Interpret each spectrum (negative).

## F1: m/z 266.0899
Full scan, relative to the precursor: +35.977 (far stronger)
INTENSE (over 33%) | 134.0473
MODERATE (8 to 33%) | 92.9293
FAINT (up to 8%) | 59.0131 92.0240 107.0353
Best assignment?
[M-H]- of C10H13N5O4, probably Adenosine, Nc1ncnc2c1ncn2C1OC(CO)C(O)C1O. (p = 0.77). Retention 2.7 min.
Peak assignments: 59.0131 C2H3O2-; 92.0240 C4H2N3- (C6H10N2O4 lost); 134.0473 C5H4N5- deprotonated adenine
Ranked candidates for C10H13N5O4 [M-H]-: Adenosine, Nc1ncnc2c1ncn2C1OC(CO)C(O)C1O 77%; none of these 23%

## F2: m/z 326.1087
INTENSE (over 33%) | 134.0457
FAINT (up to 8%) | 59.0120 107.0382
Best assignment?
[M+CH3COO]- of C10H13N5O4, probably Adenosine, Nc1ncnc2c1ncn2C1OC(CO)C(O)C1O. Likely class: Purine nucleosides. (p = 0.72). Retention 2.7 min.
Ranked candidates for C10H13N5O4 [M+CH3COO]-: Adenosine, Nc1ncnc2c1ncn2C1OC(CO)C(O)C1O 72%; none of these 28%

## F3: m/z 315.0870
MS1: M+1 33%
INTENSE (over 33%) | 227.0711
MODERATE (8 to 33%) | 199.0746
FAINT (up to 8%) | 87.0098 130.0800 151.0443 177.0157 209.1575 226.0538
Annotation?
Ion formula probably C17H15O6-. This scan alone may not settle the call. (p = 0.85). Retention 2.7 min.
Peak assignments: 87.0098 C3H3O3-; 199.0746 C13H11O2- (C4H4O4 lost); 227.0711 C14H11O3- (C3H4O3 lost)

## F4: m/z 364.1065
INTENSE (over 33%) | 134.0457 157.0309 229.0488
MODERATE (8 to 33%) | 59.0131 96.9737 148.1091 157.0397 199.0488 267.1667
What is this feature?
Tentative formulas, best first: C16H19N3O5P- (92% of fragment height); C17H19ClN3O4- (92% of fragment height). Top candidate: [M-H]- of C16H20N3O5P. Assuming C16H19N3O5P-: fragment formulas: 199.0488 C4H12N2O5P-, 59.0131 C2H3O2-. Retention 2.7 min.

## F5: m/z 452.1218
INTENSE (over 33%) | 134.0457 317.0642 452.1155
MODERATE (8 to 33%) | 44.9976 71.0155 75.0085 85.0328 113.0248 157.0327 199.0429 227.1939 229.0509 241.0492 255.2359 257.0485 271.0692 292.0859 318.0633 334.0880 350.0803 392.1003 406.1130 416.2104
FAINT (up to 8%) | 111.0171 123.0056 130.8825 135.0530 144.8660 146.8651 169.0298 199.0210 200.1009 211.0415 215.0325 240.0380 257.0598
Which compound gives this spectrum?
Tentative formulas, best first: C20H22NO11- (84% of fragment height); C21H26NO6S2- (87% of fragment height). Assuming C20H22NO11-: peaks explained: 406.1130 C19H20NO9-, 392.1003 C18H18NO9-, 318.0633 C15H12NO7-, 317.0642 C16H13O7-, 241.0492 C14H9O4-, 240.0380 C6H10NO9-, 229.0509 C13H9O4-, 215.0325 C12H7O4-, 211.0415 C13H7O3-, 134.0457 C4H8NO4-, 113.0248 C5H5O3-, 75.0085 C2H3O3-, 71.0155 C3H3O2-, 44.9976 CHO2-. Retention 2.7 min.

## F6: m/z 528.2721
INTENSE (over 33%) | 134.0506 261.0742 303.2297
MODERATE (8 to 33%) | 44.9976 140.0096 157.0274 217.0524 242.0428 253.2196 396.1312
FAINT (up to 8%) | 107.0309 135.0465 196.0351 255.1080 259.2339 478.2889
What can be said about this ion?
Likely formula C26H44NO8P ([M-H]-, ion C26H43NO8P-). Likely class: Glycerophospholipids. This scan alone may not settle the call. (p = 0.78). Retention 2.8 min.
Peak assignments: 44.9976 CHO2-; 135.0465 C8H7O2-; 157.0274 C3H10O5P-; 242.0428 C6H13NO7P-; 253.2196 C16H29O2-; 303.2297 C20H31O2-
Ranked candidates for C26H44NO8P [M-H]-: CCCCCC=CCC=CCC=CCC=CCCCC(=O)OC(COC=O)COP(=O)(O)OCCN (in silico) 9%; CCCCCC=CCC=CCC=CCC=CCCCC(=O)OCC(COP(=O)(O)OCCN)OC=O (in silico) 4%; none of these 87%

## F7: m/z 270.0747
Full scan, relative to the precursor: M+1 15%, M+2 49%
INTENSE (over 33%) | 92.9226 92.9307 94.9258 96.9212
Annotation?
Ion formula probably C9H17ClNO6-. This ion alone may not settle the call. Much of the strong signal is not assigned to this ion. Retention 2.8 min.

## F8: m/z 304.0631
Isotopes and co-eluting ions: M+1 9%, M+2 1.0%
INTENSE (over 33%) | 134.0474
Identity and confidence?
Tentatively Adenosine, Nc1ncnc2c1ncn2C1OC(CO)C(O)C1O or a related isomer (C10H13N5O4, [M+Cl]-). What was isolated is the M+2 isotope of that ion. (p = 0.65). Retention 2.8 min.

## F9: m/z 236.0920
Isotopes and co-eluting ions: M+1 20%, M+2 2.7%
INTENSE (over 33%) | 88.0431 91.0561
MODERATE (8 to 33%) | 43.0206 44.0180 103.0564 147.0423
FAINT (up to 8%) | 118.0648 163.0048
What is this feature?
Ion formula C12H14NO4-; adduct and structure open. This scan alone may not settle the call. Much of the strong signal is not assigned to this ion. Retention 2.8 min.

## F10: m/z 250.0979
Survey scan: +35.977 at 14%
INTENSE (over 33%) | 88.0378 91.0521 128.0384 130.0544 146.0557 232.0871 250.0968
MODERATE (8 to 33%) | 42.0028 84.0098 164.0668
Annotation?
Losses from the precursor: H2O to 232.0871. By mass alone: 84.0098 C3H2NO2-. Retention 2.8 min.

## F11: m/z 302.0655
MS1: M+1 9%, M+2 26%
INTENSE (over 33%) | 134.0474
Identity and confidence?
[M+Cl]- of C10H13N5O4; probably Adenosine, Nc1ncnc2c1ncn2C1OC(CO)C(O)C1O or a near isomer. (p = 0.78). Retention 2.8 min.
Ranked candidates for C10H13N5O4 [M+Cl]-: Adenosine, Nc1ncnc2c1ncn2C1OC(CO)C(O)C1O 30%; none of these 70%

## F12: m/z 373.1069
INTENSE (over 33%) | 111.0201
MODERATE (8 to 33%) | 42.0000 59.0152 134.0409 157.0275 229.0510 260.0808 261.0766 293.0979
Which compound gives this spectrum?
Tentative formulas, best first: C15H21N2O7S- (100% of fragment height). By mass alone: 59.0152 C2H3O2-. Retention 2.8 min.

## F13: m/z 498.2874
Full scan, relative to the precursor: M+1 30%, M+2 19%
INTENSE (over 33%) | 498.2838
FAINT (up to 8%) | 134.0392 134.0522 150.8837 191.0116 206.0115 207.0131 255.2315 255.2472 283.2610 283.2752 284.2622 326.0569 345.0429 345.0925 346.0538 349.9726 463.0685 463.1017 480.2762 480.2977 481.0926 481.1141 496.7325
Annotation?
Ion formula probably C26H44NO6S-. This scan alone may not settle the call. Retention 2.8 min.

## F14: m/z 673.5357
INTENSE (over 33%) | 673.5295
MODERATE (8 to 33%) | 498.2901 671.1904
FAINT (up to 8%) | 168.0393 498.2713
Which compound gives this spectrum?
Ion formula probably C37H74N2O6P-. This scan alone may not settle the call. Retention 2.8 min.

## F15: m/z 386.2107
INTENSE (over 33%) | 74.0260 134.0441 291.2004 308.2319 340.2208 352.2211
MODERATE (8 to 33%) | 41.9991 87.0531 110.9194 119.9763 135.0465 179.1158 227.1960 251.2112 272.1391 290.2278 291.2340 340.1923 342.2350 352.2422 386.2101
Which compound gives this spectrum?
Likely formula C18H33N3O4S ([M-H]-, ion C18H32N3O4S-). This scan alone may not settle the call. (p = 0.72). Retention 2.8 min.
Peak assignments: 41.9991 CNO-; 74.0260 C2H4NO2-; 119.9763 C2H2NO3S-; 134.0441 C4H8NO4-; 251.2112 C15H27N2O- (C3H5NO3S lost); 272.1391 C15H18N3O2- (C3H14O2S lost); 291.2004 C15H31O3S- (C3HN3O lost); 308.2319 C17H30N3O2- (CH2O2S lost); 340.2208 C17H30N3O4- (CH2S lost); 352.2211 C18H30N3O4- (H2S lost); 386.2101 precursor

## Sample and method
Species: Homo sapiens
MS platform: ABI Sciex 6600 TripleTOF
Strain: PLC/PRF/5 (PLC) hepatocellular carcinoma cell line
Genotype: circLARP2 knockout
Material: Cultured cells
Sample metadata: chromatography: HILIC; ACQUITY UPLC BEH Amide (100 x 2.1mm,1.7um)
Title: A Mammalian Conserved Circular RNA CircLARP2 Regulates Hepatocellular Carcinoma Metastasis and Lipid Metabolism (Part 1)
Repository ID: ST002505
